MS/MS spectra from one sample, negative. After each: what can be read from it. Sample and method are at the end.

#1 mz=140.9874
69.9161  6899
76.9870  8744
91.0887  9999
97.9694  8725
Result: Reads as inorganic or metal-containing ion. Estimated probability 0.65. Retention time: 1098 s. Collision energy 53.

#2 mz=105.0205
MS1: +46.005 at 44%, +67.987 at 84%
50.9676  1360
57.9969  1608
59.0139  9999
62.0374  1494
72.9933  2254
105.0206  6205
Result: Mass differences fit CH4O to 72.9933, CH2O2 to 59.0139. By mass alone: 72.9933 C2HO3-, 59.0139 C2H3O2-. No confident formula. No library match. Retention time: 1166 s. Collision energy 53.

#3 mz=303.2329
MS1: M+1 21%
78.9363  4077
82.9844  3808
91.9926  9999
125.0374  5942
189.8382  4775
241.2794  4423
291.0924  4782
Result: Best ion formula, uncertain: C20H31O2-. Some main peaks are unassigned, so the spectrum may be mixed. Retention time: 1173 s. Collision energy 53.

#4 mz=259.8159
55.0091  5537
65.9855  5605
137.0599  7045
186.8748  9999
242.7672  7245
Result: Reads as inorganic or metal-containing ion. Estimated probability 0.65. Retention time: 1179 s. Collision energy 53.

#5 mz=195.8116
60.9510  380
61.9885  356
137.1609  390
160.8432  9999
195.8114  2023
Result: Reads as inorganic or metal-containing ion. Estimated probability 0.65. Retention time: 1188 s. Collision energy 53.

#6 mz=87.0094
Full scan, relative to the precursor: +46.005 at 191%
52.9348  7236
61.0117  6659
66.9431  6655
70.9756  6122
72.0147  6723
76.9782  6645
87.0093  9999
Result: Reads as inorganic or metal-containing ion. Estimated probability 0.65. Retention time: 1198 s. Collision energy 53.

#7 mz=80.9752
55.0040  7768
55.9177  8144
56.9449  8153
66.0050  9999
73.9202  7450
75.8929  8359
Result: Reads as inorganic or metal-containing ion. Estimated probability 0.65. Retention time: 1284 s. Collision energy 53.

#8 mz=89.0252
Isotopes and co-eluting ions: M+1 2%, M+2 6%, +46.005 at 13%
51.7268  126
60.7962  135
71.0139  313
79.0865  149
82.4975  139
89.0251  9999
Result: Best ion formula, uncertain: C3H5O3-. Retention time: 1368 s. Collision energy 53.

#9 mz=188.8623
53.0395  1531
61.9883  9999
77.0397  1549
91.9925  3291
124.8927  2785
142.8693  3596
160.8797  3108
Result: No confident formula. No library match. Retention time: 1426 s. Collision energy 53.

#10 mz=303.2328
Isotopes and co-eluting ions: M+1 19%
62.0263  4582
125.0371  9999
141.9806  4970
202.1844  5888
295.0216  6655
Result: Best ion formula, uncertain: C20H31O2-. Some main peaks are unassigned, so the spectrum may be mixed. Retention time: 1507 s. Collision energy 53.

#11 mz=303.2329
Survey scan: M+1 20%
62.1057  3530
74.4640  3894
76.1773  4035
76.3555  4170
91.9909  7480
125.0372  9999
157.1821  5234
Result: Best ion formula, uncertain: C20H31O2-. Some main peaks are unassigned, so the spectrum may be mixed. Retention time: 1590 s. Collision energy 53.

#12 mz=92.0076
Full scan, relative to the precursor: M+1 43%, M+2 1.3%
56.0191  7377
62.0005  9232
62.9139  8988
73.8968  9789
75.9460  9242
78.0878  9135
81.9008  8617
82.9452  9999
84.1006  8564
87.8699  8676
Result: Reads as inorganic or metal-containing ion. Estimated probability 0.65. Retention time: 1634 s. Collision energy 53.

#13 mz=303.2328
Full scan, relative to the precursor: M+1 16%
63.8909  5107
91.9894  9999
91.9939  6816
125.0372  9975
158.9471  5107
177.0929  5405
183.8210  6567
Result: Best ion formula, uncertain: C20H31O2-. Some main peaks are unassigned, so the spectrum may be mixed. Retention time: 1641 s. Collision energy 53.

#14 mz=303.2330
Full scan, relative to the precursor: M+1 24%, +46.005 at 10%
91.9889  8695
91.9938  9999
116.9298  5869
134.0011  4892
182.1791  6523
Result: Best ion formula, uncertain: C20H31O2-. Some main peaks are unassigned, so the spectrum may be mixed. Retention time: 1764 s. Collision energy 53.

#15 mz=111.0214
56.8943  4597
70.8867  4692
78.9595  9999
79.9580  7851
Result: Reads as inorganic or metal-containing ion. Estimated probability 0.65. The spectrum may be mixed. Retention time: 1931 s. Collision energy 53.

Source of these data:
Instrument: Thermo Q Exactive Orbitrap
Run type: pooled QC
Run details: sample source: Quality Control; chromatography: HILIC; Merck SeQuant ZIC-HILIC (150 x 2.1 mm, 5 µm); material: Duodenum
Study: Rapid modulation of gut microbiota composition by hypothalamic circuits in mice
